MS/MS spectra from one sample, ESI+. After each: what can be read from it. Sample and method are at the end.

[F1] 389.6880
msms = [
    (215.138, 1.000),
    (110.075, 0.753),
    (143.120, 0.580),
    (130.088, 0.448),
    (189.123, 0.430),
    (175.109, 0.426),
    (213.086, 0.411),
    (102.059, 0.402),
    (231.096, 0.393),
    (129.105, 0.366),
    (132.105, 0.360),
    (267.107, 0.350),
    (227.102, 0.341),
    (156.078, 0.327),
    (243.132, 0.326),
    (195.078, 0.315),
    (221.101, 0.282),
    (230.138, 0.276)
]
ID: Unknown. RT 2.5 min.

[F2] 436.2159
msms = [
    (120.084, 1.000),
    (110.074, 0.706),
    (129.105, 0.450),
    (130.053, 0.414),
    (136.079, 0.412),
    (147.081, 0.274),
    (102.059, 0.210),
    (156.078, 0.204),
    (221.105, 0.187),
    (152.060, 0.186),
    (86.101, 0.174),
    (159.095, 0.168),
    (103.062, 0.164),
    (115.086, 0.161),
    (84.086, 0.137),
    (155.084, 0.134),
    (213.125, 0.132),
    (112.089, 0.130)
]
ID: Ion formula probably C20H30N5O6+. Much of the strong signal is not assigned to this ion. RT 2.5 min.

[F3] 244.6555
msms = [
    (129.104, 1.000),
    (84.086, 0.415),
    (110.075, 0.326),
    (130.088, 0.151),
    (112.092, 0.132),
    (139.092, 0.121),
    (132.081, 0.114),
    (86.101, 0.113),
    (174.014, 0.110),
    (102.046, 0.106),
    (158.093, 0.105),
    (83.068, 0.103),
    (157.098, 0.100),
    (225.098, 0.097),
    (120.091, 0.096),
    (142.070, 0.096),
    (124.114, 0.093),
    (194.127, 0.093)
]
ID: No annotation. RT 2.4 min.

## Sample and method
Sample origin: Mus musculus
MS platform: maXis 4G
Material: duodenum
Extract: methanol-water (7:3)
Treatment: PLT bile acid gavage
Title: Bile acids gavage experiment
Keywords: bile acids, mice
Repository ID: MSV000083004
